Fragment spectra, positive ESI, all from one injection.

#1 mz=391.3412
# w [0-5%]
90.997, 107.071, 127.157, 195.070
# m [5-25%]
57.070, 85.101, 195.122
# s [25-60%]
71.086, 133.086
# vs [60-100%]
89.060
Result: [M+H]+ of C22H46O5; a weak lead is 2-[2-[2-(2-tetradecoxyethoxy)ethoxy]ethoxy]ethanol, CCCCCCCCCCCCCCOCCOCCOCCOCCO or something close to it. Class: Organooxygen compounds. (p = 0.52). Retention time: 2.8 min.
Candidates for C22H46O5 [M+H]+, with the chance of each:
2-[2-[2-(2-tetradecoxyethoxy)ethoxy]ethoxy]ethanol, CCCCCCCCCCCCCCOCCOCCOCCOCCO 0.38
not listed 0.62
Annotated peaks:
57.070: C4H9+
71.086: C5H11+
85.101: C6H13+
107.071: C4H11O3+
195.122: C8H19O5+

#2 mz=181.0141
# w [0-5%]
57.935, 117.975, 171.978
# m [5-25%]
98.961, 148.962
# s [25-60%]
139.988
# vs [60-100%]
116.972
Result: Reads as inorganic or metal-containing ion. (p = 0.80). Retention time: 2.8 min.

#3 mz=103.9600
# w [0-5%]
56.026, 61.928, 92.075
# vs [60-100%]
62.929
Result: Reads as inorganic or metal-containing ion. This scan alone may not settle the call. (p = 0.78). Retention time: 2.8 min.

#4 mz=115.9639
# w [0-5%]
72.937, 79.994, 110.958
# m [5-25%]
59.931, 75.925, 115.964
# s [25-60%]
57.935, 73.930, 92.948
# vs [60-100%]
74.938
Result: Reads as inorganic or metal-containing ion. (p = 0.80). Retention time: 3.0 min.

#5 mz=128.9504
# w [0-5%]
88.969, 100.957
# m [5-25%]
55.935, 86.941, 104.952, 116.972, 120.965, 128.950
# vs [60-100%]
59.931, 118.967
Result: Reads as inorganic or metal-containing ion. (p = 0.80). Retention time: 3.0 min.

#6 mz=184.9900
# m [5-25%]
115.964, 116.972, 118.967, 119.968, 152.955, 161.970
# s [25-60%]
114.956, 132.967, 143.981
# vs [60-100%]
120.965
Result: Reads as inorganic or metal-containing ion. (p = 0.80). Retention time: 3.1 min.

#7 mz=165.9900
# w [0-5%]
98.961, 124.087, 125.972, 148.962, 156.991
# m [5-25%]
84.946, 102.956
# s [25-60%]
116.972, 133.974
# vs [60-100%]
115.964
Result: Reads as inorganic or metal-containing ion. (p = 0.80). Retention time: 3.1 min.

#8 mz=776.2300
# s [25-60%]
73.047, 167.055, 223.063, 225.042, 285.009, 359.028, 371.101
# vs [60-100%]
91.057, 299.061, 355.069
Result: Reads as siloxane background ion. (p = 0.95). Retention time: 3.1 min.

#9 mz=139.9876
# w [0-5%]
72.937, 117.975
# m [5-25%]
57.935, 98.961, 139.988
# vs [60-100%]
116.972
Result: Reads as inorganic or metal-containing ion. (p = 0.80). Retention time: 3.1 min.

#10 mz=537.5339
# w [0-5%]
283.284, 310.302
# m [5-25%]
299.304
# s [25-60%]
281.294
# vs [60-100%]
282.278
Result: [M+H]+ of C34H68N2O2; a weak lead is N-[2-(hexadecanoylamino)ethyl]hexadecanamide, CCCCCCCCCCCCCCCC(=O)NCCNC(=O)CCCCCCCCCCCCCCC or something close to it. Class: Fatty Acyls. (p = 0.51). Retention time: 3.2 min.
Candidates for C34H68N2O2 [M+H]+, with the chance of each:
N-[2-(hexadecanoylamino)ethyl]hexadecanamide, CCCCCCCCCCCCCCCC(=O)NCCNC(=O)CCCCCCCCCCCCCCC 0.40
not listed 0.60
Annotated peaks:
281.294: C18H37N2+
282.278: C18H36NO+
299.304: C18H39N2O+

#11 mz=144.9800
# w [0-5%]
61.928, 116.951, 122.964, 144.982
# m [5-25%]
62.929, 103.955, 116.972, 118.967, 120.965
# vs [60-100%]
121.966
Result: Reads as inorganic or metal-containing ion. (p = 0.80). Retention time: 3.2 min.

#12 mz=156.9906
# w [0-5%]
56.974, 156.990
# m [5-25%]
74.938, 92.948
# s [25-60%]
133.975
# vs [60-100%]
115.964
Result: Reads as inorganic or metal-containing ion. (p = 0.80). Retention time: 3.2 min.

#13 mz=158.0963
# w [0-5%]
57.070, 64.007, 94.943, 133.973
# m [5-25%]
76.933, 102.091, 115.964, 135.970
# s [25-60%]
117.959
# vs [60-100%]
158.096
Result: Reads as inorganic or metal-containing ion. (p = 0.80). Retention time: 3.3 min.

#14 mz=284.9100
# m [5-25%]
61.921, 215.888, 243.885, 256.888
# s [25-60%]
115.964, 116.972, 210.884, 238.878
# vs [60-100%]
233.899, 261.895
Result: Reads as inorganic or metal-containing ion. (p = 0.80). Retention time: 3.3 min.

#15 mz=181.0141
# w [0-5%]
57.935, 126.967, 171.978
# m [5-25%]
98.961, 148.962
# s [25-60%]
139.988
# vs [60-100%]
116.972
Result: Reads as inorganic or metal-containing ion. (p = 0.80). Retention time: 3.3 min.

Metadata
Mass spectrometer: Q Exactive
Run details: run type: blank
Project: ABX 3D Mouse Plates 22-28
Accession: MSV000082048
